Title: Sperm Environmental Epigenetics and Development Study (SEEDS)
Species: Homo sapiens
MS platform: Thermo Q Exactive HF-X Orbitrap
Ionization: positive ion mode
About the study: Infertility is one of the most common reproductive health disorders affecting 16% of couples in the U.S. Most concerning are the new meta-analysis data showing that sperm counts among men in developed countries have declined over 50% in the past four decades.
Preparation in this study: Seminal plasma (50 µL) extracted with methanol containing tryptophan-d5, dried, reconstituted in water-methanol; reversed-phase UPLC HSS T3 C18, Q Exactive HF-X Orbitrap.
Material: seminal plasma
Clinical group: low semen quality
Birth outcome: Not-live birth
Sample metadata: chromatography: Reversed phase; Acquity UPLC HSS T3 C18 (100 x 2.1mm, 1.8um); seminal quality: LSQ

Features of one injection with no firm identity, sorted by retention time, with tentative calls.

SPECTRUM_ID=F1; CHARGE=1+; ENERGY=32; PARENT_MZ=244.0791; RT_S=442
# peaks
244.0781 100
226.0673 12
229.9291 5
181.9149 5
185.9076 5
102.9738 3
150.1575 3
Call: Tentative composition C8H15NNaO6+.

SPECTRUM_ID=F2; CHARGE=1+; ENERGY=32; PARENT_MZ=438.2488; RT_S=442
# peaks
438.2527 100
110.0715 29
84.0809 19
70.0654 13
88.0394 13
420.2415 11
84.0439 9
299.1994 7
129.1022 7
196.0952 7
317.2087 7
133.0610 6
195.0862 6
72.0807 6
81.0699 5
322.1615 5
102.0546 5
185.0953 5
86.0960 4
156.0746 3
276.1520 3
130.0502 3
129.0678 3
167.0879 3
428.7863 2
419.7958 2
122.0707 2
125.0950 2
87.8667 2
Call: Fragments with one fitting formula: 130.0502 C5H8NO3+, 129.1022 C6H13N2O+, 110.0715 C5H8N3+, 102.0546 C4H8NO2+, 88.0394 C3H6NO2+, 86.0960 C5H12N+, 84.0809 C5H10N+, 84.0439 C4H6NO+, 81.0699 C6H9+, 72.0807 C4H10N+, 70.0654 C4H8N+. Commonly read as 110.0715 (histidine immonium), 84.0809 (lysine or pipecolate immonium), 84.0439 (glutamate or glutamine fragment), though other structures fit. No confident formula. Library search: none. The spectrum may be mixed.

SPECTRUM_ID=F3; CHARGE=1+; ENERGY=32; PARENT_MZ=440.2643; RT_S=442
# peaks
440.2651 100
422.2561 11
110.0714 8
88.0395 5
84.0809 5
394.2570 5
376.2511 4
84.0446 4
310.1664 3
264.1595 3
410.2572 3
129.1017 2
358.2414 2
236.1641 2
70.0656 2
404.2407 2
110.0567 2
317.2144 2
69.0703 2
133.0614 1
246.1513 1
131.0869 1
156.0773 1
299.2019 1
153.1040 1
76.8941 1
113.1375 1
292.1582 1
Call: The ion is C23H38NO7+. A better scan would help confirm this.

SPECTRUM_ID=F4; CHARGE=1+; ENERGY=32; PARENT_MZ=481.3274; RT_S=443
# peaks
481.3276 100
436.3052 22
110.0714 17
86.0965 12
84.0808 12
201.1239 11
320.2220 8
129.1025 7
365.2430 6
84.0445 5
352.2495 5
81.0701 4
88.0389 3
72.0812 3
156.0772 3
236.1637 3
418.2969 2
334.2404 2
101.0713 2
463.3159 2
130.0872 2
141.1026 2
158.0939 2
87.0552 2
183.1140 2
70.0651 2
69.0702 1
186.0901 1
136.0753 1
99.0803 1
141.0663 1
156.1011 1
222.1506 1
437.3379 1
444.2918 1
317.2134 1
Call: Tentative composition C26H45N2O6+. A better scan would help confirm this. The spectrum may be mixed.
Peak assignments: 69.0702 = C5H9+ | 70.0651 = C4H8N+ | 72.0812 = C4H10N+ | 81.0701 = C6H9+ | 84.0445 = C4H6NO+ | 84.0808 = C5H10N+ | 86.0965 = C5H12N+ | 87.0552 = C3H7N2O+ | 88.0389 = C3H6NO2+ | 99.0803 = C6H11O+ | 101.0713 = C4H9N2O+ | 129.1025 = C6H13N2O+ | 130.0872 = C6H12NO2+ | 136.0753 = C8H10NO+ | 141.0663 = C6H9N2O2+ | 141.1026 = C7H13N2O+ | 156.1011 = C8H14NO2+ | 201.1239 = C9H17N2O3+ | 320.2220 = C19H30NO3+ (C7H15NO3 lost) | 352.2495 = C20H34NO4+ (C6H11NO2 lost) | 365.2430 = C20H33N2O4+ (C6H12O2 lost) | 418.2969 = C25H40NO4+ (CH5NO2 lost) | 436.3052 = C25H42NO5+ (CH3NO lost) | 437.3379 = C25H45N2O4+ (CO2 lost) | 463.3159 = C26H43N2O5+ (H2O lost) | 481.3276 = precursor

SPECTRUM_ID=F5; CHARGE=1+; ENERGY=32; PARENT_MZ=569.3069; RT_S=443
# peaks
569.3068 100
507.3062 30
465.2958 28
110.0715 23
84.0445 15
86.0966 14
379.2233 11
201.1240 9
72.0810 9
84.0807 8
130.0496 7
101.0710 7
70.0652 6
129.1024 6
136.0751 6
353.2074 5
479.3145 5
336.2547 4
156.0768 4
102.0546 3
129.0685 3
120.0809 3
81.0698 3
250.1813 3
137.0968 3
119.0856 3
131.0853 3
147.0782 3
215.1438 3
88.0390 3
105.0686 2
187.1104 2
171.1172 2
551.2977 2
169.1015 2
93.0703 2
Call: Fragments with one fitting formula: 171.1172 C13H15+, 169.1015 C13H13+, 156.0768 C6H10N3O2+, 131.0853 C10H11+, 130.0496 C5H8NO3+, 129.1024 C6H13N2O+, 120.0809 C8H10N+, 119.0856 C9H11+, 110.0715 C5H8N3+, 102.0546 C4H8NO2+, 101.0710 C4H9N2O+, 93.0703 C7H9+, 88.0390 C3H6NO2+, 86.0966 C5H12N+, 84.0807 C5H10N+, 84.0445 C4H6NO+, 81.0698 C6H9+, 72.0810 C4H10N+, 70.0652 C4H8N+. Commonly read as 110.0715 (histidine immonium), 86.0966 (leucine or isoleucine immonium), 84.0807 (lysine or pipecolate immonium), though other structures fit. No confident formula. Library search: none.

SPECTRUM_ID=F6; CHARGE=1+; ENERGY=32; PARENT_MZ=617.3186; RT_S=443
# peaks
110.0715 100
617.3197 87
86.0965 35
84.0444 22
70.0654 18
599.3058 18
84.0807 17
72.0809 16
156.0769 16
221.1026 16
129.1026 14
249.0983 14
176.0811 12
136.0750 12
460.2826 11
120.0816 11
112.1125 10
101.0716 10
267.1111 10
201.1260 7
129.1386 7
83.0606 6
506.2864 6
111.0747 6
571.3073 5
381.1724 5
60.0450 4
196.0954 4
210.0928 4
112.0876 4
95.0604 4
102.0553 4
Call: Fragments with one fitting formula: 156.0769 C6H10N3O2+, 129.1386 C7H17N2+, 129.1026 C6H13N2O+, 112.1125 C7H14N+, 110.0715 C5H8N3+, 101.0716 C4H9N2O+, 86.0965 C5H12N+, 84.0807 C5H10N+, 84.0444 C4H6NO+, 83.0606 C4H7N2+, 72.0809 C4H10N+, 70.0654 C4H8N+. Commonly read as 110.0715 (histidine immonium), 86.0965 (leucine or isoleucine immonium), 84.0807 (lysine or pipecolate immonium), though other structures fit. Tentative formulas, best first: C30H40F3N8O3+ (score 0.30, explains 100%). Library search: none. The spectrum may be mixed.

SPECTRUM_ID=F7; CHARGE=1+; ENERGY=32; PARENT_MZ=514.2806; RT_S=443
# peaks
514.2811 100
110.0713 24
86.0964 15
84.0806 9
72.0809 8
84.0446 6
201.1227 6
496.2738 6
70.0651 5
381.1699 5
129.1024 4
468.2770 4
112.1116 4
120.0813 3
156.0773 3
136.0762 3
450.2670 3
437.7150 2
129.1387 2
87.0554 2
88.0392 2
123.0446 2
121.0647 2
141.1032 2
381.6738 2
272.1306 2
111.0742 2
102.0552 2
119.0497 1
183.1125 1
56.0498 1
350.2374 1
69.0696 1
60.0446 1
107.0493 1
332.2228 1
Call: Fragments with one fitting formula: 156.0773 C6H10N3O2+, 136.0762 C8H10NO+, 129.1387 C7H17N2+, 129.1024 C6H13N2O+, 123.0446 C7H7O2+, 121.0647 C8H9O+, 120.0813 C8H10N+, 112.1116 C7H14N+, 110.0713 C5H8N3+, 107.0493 C7H7O+, 102.0552 C4H8NO2+, 88.0392 C3H6NO2+, 87.0554 C3H7N2O+, 86.0964 C5H12N+, 84.0806 C5H10N+, 84.0446 C4H6NO+, 72.0809 C4H10N+, 70.0651 C4H8N+, 69.0696 C5H9+, 60.0446 C2H6NO+, 56.0498 C3H6N+. Commonly read as 110.0713 (histidine immonium), 86.0964 (leucine or isoleucine immonium), 84.0806 (lysine or pipecolate immonium), though other structures fit. Tentative formulas, best first: C30H36N5O3+ (score 0.30, explains 86%). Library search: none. The spectrum may be mixed.

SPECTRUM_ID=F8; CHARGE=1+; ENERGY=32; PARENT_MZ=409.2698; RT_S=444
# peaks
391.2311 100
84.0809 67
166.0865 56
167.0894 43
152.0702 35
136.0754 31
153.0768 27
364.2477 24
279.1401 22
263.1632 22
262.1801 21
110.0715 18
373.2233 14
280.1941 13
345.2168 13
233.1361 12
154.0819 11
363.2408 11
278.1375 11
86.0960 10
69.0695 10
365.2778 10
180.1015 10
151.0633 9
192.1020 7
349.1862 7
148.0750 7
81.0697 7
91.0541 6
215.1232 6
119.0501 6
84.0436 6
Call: The ion is C22H37N2O5+. A better scan would help confirm this. The spectrum may be mixed.
Peak assignments: 69.0695 = C5H9+ | 81.0697 = C6H9+ | 84.0436 = C4H6NO+ | 84.0809 = C5H10N+ | 86.0960 = C5H12N+ | 91.0541 = C7H7+ | 119.0501 = C8H7O+ | 136.0754 = C8H10NO+ | 148.0750 = C9H10NO+ | 152.0702 = C8H10NO2+ | 153.0768 = C5H13O5+ | 166.0865 = C9H12NO2+ | 180.1015 = C10H14NO2+ | 192.1020 = C11H14NO2+ | 262.1801 = C16H24NO2+ (C6H13NO3 lost) | 280.1941 = C19H24N2+• | 345.2168 = C20H29N2O3+ (C2H8O2 lost) | 363.2408 = C21H33NO4+• | 364.2477 = C21H34NO4+ (CH3NO lost)

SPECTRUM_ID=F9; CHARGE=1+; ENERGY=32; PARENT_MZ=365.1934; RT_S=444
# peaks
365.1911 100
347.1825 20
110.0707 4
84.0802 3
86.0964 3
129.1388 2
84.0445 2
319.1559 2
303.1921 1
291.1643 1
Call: Mass differences fit H2O to 347.1825. Tentative formulas, best first: C16H25N6O4+ (score 0.62, explains 63%). The first would be C16H24N6O4 as [M+H]+. Under C16H25N6O4+: assigned ions: 347.1825 C16H23N6O3+, 303.1921 C15H23N6O+, 129.1388 C7H17N2+, 110.0707 C5H8N3+, 86.0964 C5H12N+, 84.0802 C5H10N+, 84.0445 C4H6NO+. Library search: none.

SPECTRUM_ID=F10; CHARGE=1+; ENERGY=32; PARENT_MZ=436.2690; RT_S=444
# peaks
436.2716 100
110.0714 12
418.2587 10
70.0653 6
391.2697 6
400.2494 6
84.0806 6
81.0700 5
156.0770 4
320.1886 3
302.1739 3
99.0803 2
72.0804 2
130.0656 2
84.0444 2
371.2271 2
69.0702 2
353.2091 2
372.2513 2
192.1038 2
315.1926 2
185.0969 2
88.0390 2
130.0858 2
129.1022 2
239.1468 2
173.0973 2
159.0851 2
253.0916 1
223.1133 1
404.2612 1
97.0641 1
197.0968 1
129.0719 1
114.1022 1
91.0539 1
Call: The ion is C24H38NO6+. A better scan would help confirm this.
Peak assignments: 69.0702 = C5H9+ | 70.0653 = C4H8N+ | 72.0804 = C4H10N+ | 81.0700 = C6H9+ | 84.0444 = C4H6NO+ | 84.0806 = C5H10N+ | 88.0390 = C3H6NO2+ | 91.0539 = C7H7+ | 97.0641 = C6H9O+ | 99.0803 = C6H11O+ | 130.0656 = C9H8N+ | 130.0858 = C6H12NO2+ | 185.0969 = C13H13O+ | 197.0968 = C14H13O+ | 400.2494 = C24H34NO4+ (2 H2O lost) | 418.2587 = C24H36NO5+ (H2O lost) | 436.2716 = precursor

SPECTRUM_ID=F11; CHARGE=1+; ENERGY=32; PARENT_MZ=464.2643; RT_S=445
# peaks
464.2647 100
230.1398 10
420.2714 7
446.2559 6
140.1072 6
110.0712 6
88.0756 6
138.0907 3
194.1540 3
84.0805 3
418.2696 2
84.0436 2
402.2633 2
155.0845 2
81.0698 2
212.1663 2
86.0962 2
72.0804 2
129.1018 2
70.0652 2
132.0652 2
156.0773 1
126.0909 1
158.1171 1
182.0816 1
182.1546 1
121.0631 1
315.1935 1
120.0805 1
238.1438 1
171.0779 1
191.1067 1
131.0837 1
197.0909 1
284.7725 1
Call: Tentative composition C25H38NO7+. Another ion of the same compound would help confirm this.
Peak assignments: 70.0652 = C4H8N+ | 72.0804 = C4H10N+ | 81.0698 = C6H9+ | 84.0436 = C4H6NO+ | 84.0805 = C5H10N+ | 86.0962 = C5H12N+ | 88.0756 = C4H10NO+ | 120.0805 = C8H10N+ | 126.0909 = C7H12NO+ | 132.0652 = C5H10NO3+ | 138.0907 = C8H12NO+ | 140.1072 = C8H14NO+ | 158.1171 = C8H16NO2+ | 182.0816 = C9H12NO3+ | 182.1546 = C11H20NO+ | 191.1067 = C12H15O2+ | 194.1540 = C12H20NO+ | 230.1398 = C11H20NO4+ | 238.1438 = C13H20NO3+ | 402.2633 = C24H36NO4+ (CH2O3 lost) | 464.2647 = precursor

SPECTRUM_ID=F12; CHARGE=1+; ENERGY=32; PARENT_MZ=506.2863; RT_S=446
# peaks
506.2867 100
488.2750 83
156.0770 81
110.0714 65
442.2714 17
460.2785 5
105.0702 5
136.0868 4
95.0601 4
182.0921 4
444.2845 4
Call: Likely formula C26H39N3O7 ([M+H]+, ion C26H40N3O7+).
Peak assignments: 95.0601 = C5H7N2+ | 105.0702 = C8H9+ | 110.0714 = C5H8N3+ | 136.0868 = C7H10N3+ | 156.0770 = C6H10N3O2+ | 182.0921 = C8H12N3O2+ | 442.2714 = C25H36N3O4+ (CH2O2 + H2O lost) | 444.2845 = C25H38N3O4+ (CH2O3 lost) | 488.2750 = C26H38N3O6+ (H2O lost) | 506.2867 = precursor

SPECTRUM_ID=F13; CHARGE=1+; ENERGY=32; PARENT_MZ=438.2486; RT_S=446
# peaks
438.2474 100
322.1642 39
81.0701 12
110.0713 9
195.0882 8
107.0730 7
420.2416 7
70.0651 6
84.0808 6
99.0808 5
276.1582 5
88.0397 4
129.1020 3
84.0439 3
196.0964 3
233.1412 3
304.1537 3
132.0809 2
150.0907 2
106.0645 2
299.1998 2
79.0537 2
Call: Tentative composition C23H36NO7+. The spectrum may be mixed.
Peak assignments: 70.0651 = C4H8N+ | 79.0537 = C6H7+ | 81.0701 = C6H9+ | 84.0439 = C4H6NO+ | 84.0808 = C5H10N+ | 88.0397 = C3H6NO2+ | 99.0808 = C6H11O+ | 106.0645 = C7H8N+ | 107.0730 = C7H9N+• | 132.0809 = C9H10N+ | 150.0907 = C9H12NO+ | 195.0882 = C10H13NO3+• | 196.0964 = C10H14NO3+ | 299.1998 = C20H27O2+ (C3H9NO5 lost) | 304.1537 = C17H22NO4+ (C6H14O3 lost) | 322.1642 = C17H24NO5+ (C6H12O2 lost) | 438.2474 = precursor

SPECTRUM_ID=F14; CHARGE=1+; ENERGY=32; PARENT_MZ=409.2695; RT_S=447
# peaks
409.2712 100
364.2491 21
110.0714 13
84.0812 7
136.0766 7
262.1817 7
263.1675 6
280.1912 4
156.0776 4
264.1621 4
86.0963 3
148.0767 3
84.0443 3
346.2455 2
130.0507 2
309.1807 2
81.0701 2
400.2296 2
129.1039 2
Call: The ion is C22H37N2O5+. A better scan would help confirm this.
Peak assignments: 81.0701 = C6H9+ | 84.0443 = C4H6NO+ | 84.0812 = C5H10N+ | 86.0963 = C5H12N+ | 130.0507 = C5H8NO3+ | 136.0766 = C8H10NO+ | 148.0767 = C9H10NO+ | 263.1675 = C19H21N+• | 280.1912 = C16H26NO3+ (C6H11NO2 lost) | 309.1807 = C16H25N2O4+ (C6H12O lost) | 364.2491 = C21H34NO4+ (CH3NO lost) | 409.2712 = precursor

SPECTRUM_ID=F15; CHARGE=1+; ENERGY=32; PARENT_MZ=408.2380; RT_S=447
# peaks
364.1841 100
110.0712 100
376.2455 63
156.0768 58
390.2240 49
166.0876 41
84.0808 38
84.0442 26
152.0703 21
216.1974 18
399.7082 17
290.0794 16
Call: The ion is C22H34NO6+. A better scan would help confirm this.
